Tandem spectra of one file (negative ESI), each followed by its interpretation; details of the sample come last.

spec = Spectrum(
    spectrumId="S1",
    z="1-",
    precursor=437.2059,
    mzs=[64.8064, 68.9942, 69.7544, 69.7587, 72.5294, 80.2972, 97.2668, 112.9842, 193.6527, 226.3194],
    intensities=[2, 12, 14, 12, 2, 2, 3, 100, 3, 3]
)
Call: Ion formula probably C23H30N2NaO5-. This ion alone may not settle the call. tR 1716 s. CE 21.5.

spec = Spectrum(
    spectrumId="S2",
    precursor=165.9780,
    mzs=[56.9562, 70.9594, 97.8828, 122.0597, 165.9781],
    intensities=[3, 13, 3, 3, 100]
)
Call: Reads as inorganic or metal-containing ion. Confidence 0.65. tR 2228 s. CE 21.5.

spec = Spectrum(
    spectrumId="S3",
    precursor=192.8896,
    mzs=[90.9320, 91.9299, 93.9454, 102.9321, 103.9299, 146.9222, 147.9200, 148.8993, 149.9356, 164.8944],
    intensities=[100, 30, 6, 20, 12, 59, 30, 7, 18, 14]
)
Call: Reads as inorganic or metal-containing ion. Confidence 0.80. The spectrum may be mixed. tR 1007 s. CE 21.5.

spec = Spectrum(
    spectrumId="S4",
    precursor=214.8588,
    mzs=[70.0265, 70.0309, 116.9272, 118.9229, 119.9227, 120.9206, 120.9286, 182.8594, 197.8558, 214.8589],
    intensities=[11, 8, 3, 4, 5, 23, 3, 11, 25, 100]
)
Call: Reads as inorganic or metal-containing ion. Confidence 0.80. tR 1056 s. CE 21.5.

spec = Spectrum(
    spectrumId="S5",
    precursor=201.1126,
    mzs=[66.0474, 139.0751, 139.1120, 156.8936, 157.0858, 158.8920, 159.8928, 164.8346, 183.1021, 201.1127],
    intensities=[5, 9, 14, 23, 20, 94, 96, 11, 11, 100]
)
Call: Assigned ions: 183.1021 C10H15O3-, 139.1120 C9H15O-. Likely formula C10H18O4 ([M-H]-, ion C10H17O4-). The spectrum may be mixed. tR 2213 s. CE 21.5.

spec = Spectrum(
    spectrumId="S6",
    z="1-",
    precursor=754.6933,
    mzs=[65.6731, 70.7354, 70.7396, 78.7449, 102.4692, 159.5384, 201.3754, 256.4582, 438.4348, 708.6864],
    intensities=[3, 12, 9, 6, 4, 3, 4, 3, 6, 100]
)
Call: Losses from the precursor: CH2O2 to 708.6864. The ion is C46H92NO6-. Likely class: Sphingolipids. Confidence 0.98. tR 1542 s. CE 21.5.

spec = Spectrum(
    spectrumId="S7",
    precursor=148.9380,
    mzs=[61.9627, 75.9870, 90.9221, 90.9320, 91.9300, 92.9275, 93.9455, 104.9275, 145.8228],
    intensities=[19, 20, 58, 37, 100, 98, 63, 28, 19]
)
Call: Reads as inorganic or metal-containing ion. Confidence 0.80. The spectrum may be mixed. tR 141 s. CE 21.5.

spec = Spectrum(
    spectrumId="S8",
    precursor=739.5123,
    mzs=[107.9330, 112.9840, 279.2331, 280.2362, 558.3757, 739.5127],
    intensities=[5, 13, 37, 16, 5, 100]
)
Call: The ion is C41H73NO8P-. What was isolated is the M+1 isotope of that ion. tR 639 s. CE 21.5.

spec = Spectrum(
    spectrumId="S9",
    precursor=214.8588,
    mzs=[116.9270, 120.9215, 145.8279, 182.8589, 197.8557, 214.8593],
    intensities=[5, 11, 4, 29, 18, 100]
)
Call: Reads as inorganic or metal-containing ion. Confidence 0.80. The spectrum may be mixed. tR 1097 s. CE 21.5.

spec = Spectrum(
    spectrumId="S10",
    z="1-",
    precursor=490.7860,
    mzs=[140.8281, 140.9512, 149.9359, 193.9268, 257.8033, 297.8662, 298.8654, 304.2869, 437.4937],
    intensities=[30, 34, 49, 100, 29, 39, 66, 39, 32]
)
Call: Reads as inorganic or metal-containing ion. Confidence 0.65. tR 461 s. CE 21.5.

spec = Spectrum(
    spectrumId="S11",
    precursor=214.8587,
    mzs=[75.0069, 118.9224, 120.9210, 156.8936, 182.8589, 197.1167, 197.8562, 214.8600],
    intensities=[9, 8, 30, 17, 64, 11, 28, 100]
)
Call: Reads as inorganic or metal-containing ion. Confidence 0.80. The spectrum may be mixed. tR 1208 s. CE 21.5.

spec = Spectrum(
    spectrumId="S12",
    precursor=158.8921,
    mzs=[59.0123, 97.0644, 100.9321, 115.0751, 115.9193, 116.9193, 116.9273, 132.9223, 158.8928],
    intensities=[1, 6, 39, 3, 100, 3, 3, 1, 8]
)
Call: Reads as inorganic or metal-containing ion. Confidence 0.80. The spectrum may be mixed. tR 2012 s. CE 21.5.

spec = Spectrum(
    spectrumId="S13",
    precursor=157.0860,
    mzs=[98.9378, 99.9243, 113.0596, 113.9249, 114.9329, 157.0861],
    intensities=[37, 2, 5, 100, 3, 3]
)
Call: Reads as inorganic or metal-containing ion. Confidence 0.80. The spectrum may be mixed. tR 118 s. CE 21.5.

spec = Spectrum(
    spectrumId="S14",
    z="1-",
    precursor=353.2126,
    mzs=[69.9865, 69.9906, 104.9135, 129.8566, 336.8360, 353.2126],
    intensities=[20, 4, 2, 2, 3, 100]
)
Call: Ion formula probably C23H29O3-. A better scan would help confirm this. tR 1367 s. CE 21.5.

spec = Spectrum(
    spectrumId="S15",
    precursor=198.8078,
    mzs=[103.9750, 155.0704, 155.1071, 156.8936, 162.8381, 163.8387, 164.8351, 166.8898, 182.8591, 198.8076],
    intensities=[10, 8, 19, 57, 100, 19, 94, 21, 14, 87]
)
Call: Reads as inorganic or metal-containing ion. Confidence 0.80. The spectrum may be mixed. tR 1798 s. CE 21.5.

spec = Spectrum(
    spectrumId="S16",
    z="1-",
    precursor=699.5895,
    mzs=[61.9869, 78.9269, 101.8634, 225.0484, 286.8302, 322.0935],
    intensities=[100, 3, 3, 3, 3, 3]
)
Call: Reads as inorganic or metal-containing ion. Confidence 0.65. tR 1233 s. CE 21.5.

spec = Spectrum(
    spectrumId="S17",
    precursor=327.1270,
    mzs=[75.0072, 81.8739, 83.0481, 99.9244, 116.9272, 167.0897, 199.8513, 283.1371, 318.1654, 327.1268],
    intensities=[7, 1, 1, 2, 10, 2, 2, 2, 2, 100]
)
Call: Losses from the precursor: CO2 to 283.1371. No confident formula. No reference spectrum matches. tR 276 s. CE 21.5.

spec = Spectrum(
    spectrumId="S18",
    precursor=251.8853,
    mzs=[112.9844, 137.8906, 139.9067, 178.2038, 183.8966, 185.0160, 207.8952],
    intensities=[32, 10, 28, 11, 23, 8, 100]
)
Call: Reads as inorganic or metal-containing ion. Confidence 0.80. tR 1438 s. CE 21.5.

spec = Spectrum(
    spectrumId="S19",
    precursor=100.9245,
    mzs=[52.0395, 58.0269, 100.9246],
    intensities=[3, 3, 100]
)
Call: Reads as inorganic or metal-containing ion. A better scan would help confirm this. Confidence 0.77. The spectrum may be mixed. tR 1630 s. CE 21.5.

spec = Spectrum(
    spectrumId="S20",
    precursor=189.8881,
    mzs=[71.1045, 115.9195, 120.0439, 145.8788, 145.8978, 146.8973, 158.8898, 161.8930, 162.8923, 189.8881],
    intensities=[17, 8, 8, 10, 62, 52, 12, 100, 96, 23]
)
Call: Reads as inorganic or metal-containing ion. Confidence 0.80. tR 2191 s. CE 21.5.

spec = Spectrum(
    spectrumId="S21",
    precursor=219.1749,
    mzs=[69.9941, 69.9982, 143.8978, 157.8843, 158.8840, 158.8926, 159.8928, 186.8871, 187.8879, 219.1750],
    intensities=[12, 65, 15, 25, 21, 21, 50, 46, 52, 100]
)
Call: Reads as inorganic or metal-containing ion. Confidence 0.80. The spectrum may be mixed. tR 688 s. CE 21.5.

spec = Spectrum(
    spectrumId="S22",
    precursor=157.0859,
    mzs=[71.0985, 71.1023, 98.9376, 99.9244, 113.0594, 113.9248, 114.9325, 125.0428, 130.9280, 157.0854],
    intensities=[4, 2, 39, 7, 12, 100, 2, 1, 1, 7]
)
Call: Reads as inorganic or metal-containing ion. Confidence 0.80. The spectrum may be mixed. tR 2384 s. CE 21.5.

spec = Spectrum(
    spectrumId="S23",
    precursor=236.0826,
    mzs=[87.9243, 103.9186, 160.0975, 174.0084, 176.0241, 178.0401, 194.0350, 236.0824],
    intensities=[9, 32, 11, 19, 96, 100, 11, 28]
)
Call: No confident formula. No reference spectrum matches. The spectrum may be mixed. tR 748 s. CE 21.5.

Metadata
Source: Solanum lycopersicum
Mass spectrometer: Thermo Q Exactive Plus Orbitrap
Method: C30 reversed phase, negative mode
Material: roots
Treatment: control (no waterlogging)
Extract: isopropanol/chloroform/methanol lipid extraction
Strain: Moneymaker
Run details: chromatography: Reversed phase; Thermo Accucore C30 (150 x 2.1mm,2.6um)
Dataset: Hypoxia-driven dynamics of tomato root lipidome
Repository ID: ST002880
